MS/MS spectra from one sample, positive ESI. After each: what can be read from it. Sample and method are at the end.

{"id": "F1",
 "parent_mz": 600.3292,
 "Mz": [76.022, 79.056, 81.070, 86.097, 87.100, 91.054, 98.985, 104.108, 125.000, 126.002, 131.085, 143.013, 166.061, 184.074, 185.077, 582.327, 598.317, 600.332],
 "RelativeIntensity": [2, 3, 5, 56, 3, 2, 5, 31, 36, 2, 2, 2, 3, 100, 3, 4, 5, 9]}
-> Ion C30H51NO9P+, likely [M+H]+ of C30H50NO9P; structure open. Class: Glycerophospholipids. Estimated probability 0.72. Observed at 2.9 min.

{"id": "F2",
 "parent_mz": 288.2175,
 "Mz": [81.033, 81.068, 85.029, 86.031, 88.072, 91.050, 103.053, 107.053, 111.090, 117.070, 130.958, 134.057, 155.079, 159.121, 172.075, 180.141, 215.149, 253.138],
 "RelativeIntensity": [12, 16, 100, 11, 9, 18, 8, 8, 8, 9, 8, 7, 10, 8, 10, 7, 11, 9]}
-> Tentative composition C15H30NO4+. Class: Fatty Acyls. Estimated probability 0.68. Observed at 2.7 min.

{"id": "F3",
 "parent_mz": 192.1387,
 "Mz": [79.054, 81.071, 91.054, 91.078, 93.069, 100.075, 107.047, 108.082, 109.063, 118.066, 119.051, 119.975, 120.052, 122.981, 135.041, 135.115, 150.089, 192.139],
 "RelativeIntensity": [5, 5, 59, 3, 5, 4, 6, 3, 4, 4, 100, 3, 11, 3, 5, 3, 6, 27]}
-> The ion is C12H18NO+. A better scan would help confirm this. Much of the strong signal is not assigned to this ion. Observed at 3.0 min.

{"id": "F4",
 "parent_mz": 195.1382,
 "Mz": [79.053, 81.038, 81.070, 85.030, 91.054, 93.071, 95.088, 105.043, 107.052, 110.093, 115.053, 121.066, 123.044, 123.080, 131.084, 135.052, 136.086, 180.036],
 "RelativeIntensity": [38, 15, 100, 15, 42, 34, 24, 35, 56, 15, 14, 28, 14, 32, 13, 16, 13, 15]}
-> Ion C12H19O2+, likely [M+H]+ of C12H18O2; structure open. Estimated probability 0.71. Observed at 2.9 min.
Ranked candidates for C12H18O2 [M+H]+: Sedanolide, CCCCC1OC(=O)C2=CCCCC21 (30%) | C=C(C)C1CC=C(C)C(OC(C)=O)C1 (13%) | 4,4-dimethyl-3-oxaspiro[5.5]undec-10-en-9-one, CC1(C)CC2(C=CC(=O)CC2)CCO1 (3%) | not listed (54%)

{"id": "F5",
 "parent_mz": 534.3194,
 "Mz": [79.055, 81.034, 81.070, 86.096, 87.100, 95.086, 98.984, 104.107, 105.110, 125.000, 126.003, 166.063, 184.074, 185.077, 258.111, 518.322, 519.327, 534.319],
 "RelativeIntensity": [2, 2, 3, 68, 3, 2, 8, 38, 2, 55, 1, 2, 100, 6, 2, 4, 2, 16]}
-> Likely the lipid PC 18:2 (C26H48NO8P, [M+H]+). Estimated probability 0.71. Observed at 3.1 min.

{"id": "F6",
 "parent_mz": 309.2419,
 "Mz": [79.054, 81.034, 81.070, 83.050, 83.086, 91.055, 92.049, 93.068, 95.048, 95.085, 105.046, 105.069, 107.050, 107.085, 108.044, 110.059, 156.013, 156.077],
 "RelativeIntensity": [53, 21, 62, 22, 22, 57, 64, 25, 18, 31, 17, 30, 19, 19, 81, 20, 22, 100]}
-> Ion C19H33O3+, likely [M+H]+ of C19H32O3; structure open. Estimated probability 0.70. Observed at 3.1 min.

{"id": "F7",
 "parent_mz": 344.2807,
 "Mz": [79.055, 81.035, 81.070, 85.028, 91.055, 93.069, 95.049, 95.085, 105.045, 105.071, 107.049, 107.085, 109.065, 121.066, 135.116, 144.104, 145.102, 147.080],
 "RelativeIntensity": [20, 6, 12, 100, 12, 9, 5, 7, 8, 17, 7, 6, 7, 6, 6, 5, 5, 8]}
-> Tentative composition C19H38NO4+. Estimated probability 0.86. Observed at 3.0 min.

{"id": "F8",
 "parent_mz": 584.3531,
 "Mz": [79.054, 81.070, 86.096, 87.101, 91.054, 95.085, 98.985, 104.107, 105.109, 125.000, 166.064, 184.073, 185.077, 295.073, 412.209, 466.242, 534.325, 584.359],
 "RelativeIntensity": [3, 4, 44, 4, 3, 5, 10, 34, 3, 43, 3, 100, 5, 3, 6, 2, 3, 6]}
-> By mass alone: 104.107 C5H14NO+, 86.096 C5H12N+. Formula: undetermined. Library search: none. Observed at 2.7 min.

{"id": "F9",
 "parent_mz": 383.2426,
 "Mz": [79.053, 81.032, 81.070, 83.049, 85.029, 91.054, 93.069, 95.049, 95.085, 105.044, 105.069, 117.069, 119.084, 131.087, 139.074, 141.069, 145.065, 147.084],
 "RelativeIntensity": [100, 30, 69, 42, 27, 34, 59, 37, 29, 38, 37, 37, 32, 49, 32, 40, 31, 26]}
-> Tentative composition C21H35O6+. Another ion of the same compound would help confirm this. Estimated probability 0.80. Observed at 2.8 min.

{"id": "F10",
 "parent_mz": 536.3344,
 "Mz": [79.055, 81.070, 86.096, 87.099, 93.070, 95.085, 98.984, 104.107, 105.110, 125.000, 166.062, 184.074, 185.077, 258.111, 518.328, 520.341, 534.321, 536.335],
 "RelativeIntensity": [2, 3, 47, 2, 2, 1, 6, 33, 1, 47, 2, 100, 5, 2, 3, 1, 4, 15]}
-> Ion C26H51NO8P+, likely [M+H]+ of C26H50NO8P; structure open. Class: Glycerophospholipids. Estimated probability 0.99. Observed at 3.1 min.

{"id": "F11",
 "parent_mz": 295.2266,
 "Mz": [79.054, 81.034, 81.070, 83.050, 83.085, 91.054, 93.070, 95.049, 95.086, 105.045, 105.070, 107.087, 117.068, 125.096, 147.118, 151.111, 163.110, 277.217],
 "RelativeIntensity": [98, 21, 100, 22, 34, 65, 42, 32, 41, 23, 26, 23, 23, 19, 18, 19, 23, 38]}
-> Precursor loses H2O to 277.217. The ion is C18H31O3+. A better scan would help confirm this. Estimated probability 0.97. Observed at 3.2 min.

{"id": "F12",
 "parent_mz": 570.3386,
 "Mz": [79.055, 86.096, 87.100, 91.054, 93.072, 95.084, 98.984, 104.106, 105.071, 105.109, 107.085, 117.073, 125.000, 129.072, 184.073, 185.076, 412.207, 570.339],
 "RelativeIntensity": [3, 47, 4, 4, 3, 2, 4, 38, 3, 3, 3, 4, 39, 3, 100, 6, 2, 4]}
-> By mass alone: 104.106 C5H14NO+, 86.096 C5H12N+. Formula: undetermined. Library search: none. Observed at 2.8 min.

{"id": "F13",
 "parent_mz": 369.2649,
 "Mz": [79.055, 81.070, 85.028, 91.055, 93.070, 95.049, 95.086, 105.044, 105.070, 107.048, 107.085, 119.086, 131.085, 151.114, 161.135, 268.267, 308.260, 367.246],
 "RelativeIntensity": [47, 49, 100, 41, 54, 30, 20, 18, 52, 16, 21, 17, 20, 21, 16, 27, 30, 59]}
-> Tentative composition C21H37O5+. Estimated probability 0.81. Observed at 3.2 min.

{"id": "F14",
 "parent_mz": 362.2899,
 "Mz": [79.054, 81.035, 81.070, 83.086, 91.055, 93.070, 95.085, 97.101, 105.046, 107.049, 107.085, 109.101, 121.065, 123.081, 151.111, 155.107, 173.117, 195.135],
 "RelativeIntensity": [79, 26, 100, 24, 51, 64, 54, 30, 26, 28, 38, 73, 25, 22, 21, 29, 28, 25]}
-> Likely the lipid FA 18:1;O3 methyl ester (C19H36O5, [M+NH4]+). Estimated probability 0.76. Observed at 3.1 min.

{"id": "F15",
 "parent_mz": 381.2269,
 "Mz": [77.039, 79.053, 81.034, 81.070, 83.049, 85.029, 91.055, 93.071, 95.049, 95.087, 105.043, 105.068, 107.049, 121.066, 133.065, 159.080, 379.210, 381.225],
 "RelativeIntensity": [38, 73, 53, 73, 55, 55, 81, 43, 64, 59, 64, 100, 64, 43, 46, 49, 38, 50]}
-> The ion is C21H33O6+. Estimated probability 0.97. Observed at 3.0 min.

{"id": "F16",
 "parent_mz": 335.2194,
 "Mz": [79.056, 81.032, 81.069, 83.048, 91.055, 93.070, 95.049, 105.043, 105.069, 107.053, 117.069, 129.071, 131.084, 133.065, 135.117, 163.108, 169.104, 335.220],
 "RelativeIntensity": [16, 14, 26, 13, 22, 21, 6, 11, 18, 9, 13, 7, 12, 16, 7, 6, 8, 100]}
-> Ion C20H31O4+, likely [M+H]+ of C20H30O4; structure open. Estimated probability 0.71. Observed at 3.2 min.
Ranked candidates for C20H32O5 [M+H-H2O]+: 15-keto Prostaglandin E1, CCCCCC(=O)C=CC1C(O)CC(=O)C1CCCCCCC(=O)O (18%) | not listed (82%)

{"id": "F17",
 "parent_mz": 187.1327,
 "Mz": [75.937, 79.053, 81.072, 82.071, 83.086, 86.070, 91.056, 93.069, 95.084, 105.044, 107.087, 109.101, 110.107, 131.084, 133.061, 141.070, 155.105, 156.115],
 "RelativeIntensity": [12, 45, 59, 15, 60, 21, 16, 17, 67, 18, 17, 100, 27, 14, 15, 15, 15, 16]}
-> Ion C10H19O3+, likely [M+H]+ of C10H18O3; structure open. A better scan would help confirm this. Estimated probability 0.76. Observed at 3.1 min.

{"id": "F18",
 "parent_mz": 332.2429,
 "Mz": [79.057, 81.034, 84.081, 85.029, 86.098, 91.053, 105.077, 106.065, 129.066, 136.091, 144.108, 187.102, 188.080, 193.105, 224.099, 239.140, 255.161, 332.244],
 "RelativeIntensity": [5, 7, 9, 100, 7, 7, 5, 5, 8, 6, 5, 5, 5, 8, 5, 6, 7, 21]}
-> Tentative composition C17H34NO5+. A better scan would help confirm this. Estimated probability 0.77. Observed at 2.7 min.

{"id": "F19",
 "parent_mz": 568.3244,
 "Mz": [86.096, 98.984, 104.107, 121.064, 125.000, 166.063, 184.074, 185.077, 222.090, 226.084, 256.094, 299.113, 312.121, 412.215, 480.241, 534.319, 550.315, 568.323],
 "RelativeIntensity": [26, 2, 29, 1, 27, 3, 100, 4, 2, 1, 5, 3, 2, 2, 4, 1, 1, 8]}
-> Tentatively the lipid PC 18:1;O2 (C26H50NO10P, [M+H]+). Estimated probability 0.88. Observed at 2.9 min.

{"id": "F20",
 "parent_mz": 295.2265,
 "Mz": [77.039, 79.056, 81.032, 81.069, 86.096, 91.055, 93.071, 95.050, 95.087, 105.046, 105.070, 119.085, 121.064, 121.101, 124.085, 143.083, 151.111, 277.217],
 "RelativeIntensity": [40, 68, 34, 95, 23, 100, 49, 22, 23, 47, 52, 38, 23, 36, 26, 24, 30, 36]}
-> Precursor loses H2O to 277.217. By mass alone: 93.071 C7H9+, 91.055 C7H7+, 86.096 C5H12N+. Formula: undetermined. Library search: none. Observed at 2.8 min.

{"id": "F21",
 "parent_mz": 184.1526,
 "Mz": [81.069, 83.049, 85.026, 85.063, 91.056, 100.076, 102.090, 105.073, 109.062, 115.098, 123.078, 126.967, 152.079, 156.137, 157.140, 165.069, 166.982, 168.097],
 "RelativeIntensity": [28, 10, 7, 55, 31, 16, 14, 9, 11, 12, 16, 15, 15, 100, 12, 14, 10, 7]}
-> Reads as inorganic or metal-containing ion. A better scan would help confirm this. Estimated probability 0.76. Observed at 2.7 min.

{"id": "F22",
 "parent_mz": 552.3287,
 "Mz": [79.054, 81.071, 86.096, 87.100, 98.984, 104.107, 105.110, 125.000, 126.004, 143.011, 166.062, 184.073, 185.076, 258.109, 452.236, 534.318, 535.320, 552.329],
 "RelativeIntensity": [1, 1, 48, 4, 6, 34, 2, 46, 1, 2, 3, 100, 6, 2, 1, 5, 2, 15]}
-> Tentatively the lipid LPC 18:2;O2 (C26H50NO9P, [M+H]+). Estimated probability 0.89. Observed at 2.8 min.

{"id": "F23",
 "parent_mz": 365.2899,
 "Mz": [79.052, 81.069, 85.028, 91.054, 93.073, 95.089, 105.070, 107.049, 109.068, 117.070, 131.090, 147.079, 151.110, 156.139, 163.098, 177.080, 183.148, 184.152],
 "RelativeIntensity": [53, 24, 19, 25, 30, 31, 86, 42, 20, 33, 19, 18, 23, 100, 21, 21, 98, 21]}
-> The ion is C20H37N4O2+. A better scan would help confirm this. Estimated probability 0.91. Observed at 2.8 min.

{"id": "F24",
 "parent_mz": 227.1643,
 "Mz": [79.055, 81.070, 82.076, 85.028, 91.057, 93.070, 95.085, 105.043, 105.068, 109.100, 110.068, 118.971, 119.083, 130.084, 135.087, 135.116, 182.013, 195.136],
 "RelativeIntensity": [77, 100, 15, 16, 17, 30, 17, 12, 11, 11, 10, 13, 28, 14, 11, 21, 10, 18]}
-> Tentative composition C13H23O3+. Estimated probability 0.88. Observed at 3.1 min.

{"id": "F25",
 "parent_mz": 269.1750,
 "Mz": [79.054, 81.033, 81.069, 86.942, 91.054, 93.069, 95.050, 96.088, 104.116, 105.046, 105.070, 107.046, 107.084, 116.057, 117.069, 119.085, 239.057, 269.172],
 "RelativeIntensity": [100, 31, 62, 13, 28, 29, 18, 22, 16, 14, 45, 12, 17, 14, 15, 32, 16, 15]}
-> Tentative composition C15H25O4+. Estimated probability 0.84. Observed at 3.2 min.

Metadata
Source: Mus musculus
MS platform: maXis
Study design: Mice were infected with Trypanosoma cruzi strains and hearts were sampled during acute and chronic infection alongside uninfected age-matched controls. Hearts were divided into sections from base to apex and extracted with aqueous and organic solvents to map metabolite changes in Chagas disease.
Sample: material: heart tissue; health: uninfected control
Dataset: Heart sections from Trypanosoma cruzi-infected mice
